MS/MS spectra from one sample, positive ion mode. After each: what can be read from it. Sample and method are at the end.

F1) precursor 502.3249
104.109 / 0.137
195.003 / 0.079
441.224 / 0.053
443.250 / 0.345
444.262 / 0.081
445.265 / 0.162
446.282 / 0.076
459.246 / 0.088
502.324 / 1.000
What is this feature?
Tentatively the lipid LPC O-16:1 (C24H50NO6P, [M+Na]+). RT 8.0 min.
Assigned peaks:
m/z 195.003 C3H9NaO6P+
m/z 443.250 C21H41NaO6P+ (loss of C3H9N)
m/z 445.265 C21H43NaO6P+ (loss of C3H7N)
m/z 502.324 precursor

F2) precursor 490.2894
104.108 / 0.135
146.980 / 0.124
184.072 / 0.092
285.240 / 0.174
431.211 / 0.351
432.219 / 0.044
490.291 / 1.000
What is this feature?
The ion is C22H46NNaO7P+. This ion alone may not settle the call. RT 7.0 min.

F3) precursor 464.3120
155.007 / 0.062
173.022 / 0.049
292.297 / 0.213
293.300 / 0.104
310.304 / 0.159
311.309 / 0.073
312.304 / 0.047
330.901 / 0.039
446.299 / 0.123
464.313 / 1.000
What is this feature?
Ion C23H47NO6P+, likely [M+H]+ of C23H46NO6P; structure open. RT 8.1 min.

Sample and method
Organism or sample type: Homo sapiens
Acquired on: maXis
Study design: Explanted lungs from three cystic fibrosis patients were sectioned and the tissue pieces extracted for untargeted LC-MS/MS metabolomics. The aim was to map the chemical environments, including drugs and microbial metabolites, within and between lungs.
Preparation in this study: Tissue sections extracted with ethyl acetate:methanol:water 2:2:1 (1 ml/g), dried, analysed by LC-MS/MS on a maXis high-resolution QTOF.
Sample: extract: ethyl acetate:methanol:water 2:2:1; clinical group: cystic fibrosis; material: lung tissue
Project: Cystic Fibrosis Human lung tissue
